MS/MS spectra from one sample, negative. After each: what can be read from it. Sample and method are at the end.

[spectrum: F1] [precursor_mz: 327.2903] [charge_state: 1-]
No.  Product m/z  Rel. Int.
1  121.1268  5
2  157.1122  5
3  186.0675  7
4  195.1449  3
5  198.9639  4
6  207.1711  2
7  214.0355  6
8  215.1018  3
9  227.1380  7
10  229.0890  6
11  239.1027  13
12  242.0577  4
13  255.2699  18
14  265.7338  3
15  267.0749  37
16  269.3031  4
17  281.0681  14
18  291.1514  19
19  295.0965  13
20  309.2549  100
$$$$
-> Ion formula C20H39O3-; adduct and structure open. Much of the strong signal is not assigned to this ion. RT = 6281 s Collision energy 35.

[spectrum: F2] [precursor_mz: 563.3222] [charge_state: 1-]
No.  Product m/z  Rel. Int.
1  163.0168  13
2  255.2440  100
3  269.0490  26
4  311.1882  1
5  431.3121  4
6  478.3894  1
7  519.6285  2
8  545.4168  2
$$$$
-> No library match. Tentative formulas, best first: C25H48N4O8P-, score 0.45. RT = 6126 s Collision energy 35.

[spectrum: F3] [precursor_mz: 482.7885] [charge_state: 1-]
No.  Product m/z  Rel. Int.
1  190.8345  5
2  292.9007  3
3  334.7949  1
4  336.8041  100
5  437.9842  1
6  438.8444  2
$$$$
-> Reads as inorganic or metal-containing ion. RT = 6313 s Collision energy 35.

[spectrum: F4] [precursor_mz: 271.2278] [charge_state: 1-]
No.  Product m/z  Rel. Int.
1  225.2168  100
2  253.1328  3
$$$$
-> Ion formula C16H31O3-; adduct and structure open. A better scan would help confirm this. Much of the strong signal is not assigned to this ion. RT = 6050 s Collision energy 35.

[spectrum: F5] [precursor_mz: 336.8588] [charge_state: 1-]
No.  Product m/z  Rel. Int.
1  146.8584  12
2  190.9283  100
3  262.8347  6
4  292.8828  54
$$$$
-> Reads as inorganic or metal-containing ion. RT = 6390 s Collision energy 35.

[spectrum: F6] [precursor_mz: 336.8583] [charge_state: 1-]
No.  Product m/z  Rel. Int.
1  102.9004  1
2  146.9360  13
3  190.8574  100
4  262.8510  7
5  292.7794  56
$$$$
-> Reads as inorganic or metal-containing ion. RT = 6313 s Collision energy 35.

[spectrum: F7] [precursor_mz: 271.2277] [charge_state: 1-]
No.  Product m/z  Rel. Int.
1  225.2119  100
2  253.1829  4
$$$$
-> Best ion formula, uncertain: C16H31O3-. A better scan would help confirm this. Much of the strong signal is not assigned to this ion. RT = 6045 s Collision energy 35.

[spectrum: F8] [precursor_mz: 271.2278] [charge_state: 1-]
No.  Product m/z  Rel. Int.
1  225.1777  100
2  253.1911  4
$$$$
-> Best ion formula, uncertain: C16H31O3-. A better scan would help confirm this. Much of the strong signal is not assigned to this ion. RT = 6048 s Collision energy 35.

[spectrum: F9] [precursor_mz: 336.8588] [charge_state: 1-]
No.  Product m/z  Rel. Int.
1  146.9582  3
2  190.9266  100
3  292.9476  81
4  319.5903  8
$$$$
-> Reads as inorganic or metal-containing ion. A better scan would help confirm this. RT = 6353 s Collision energy 35.

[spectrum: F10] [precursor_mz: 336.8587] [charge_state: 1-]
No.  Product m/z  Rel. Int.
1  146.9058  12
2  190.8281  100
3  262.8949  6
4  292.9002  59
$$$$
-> Reads as inorganic or metal-containing ion. RT = 6415 s Collision energy 35.

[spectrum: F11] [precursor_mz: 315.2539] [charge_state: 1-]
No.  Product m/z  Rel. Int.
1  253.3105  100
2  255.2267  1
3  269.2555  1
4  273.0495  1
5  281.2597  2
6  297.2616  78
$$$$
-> Best ion formula, uncertain: C18H35O4-. Much of the strong signal is not assigned to this ion. RT = 6091 s Collision energy 35.

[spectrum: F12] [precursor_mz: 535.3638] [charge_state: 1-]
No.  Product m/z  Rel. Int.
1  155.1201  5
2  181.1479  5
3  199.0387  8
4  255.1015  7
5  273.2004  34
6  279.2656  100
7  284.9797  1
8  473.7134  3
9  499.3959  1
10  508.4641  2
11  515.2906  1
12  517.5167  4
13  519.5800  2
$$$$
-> Best ion formula, uncertain: C31H51O7-. Much of the strong signal is not assigned to this ion. RT = 6174 s Collision energy 35.

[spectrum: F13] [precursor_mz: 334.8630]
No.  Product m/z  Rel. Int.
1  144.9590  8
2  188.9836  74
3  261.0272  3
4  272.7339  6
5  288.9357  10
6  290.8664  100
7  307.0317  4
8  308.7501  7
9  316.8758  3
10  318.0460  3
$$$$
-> Reads as inorganic or metal-containing ion. RT = 6337 s Collision energy 35.

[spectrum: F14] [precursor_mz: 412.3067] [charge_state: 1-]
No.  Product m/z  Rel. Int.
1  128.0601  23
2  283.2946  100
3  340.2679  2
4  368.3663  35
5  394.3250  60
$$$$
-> Best ion formula, uncertain: C23H42NO5-. A better scan would help confirm this. Much of the strong signal is not assigned to this ion. RT = 6057 s Collision energy 35.

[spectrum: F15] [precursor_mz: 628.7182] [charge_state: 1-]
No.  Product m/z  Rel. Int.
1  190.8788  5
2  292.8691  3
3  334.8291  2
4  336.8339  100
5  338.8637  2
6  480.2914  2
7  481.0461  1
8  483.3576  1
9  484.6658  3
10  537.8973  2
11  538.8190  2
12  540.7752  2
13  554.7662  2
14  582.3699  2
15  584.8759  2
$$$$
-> Reads as inorganic or metal-containing ion. RT = 6313 s Collision energy 35.

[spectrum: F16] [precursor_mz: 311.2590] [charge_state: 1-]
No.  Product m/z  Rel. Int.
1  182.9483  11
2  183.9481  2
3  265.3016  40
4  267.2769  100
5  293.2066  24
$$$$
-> Best ion formula, uncertain: C19H35O3-. Much of the strong signal is not assigned to this ion. RT = 6093 s Collision energy 35.

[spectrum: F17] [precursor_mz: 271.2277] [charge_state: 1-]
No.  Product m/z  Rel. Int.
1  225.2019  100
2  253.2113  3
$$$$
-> Best ion formula, uncertain: C16H31O3-. A better scan would help confirm this. Much of the strong signal is not assigned to this ion. RT = 6043 s Collision energy 35.

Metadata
Listed for the study as a whole: Petroselinum crispum, blank sample
Instrument: LTQ-FT (Thermo Fisher Scientific)
Sample metadata: treatment: cultivation shelf grown; tissue: shoot; cultivar: Paramount; organism: Petroselinum crispum
Project: LC-MS analysis of parsley
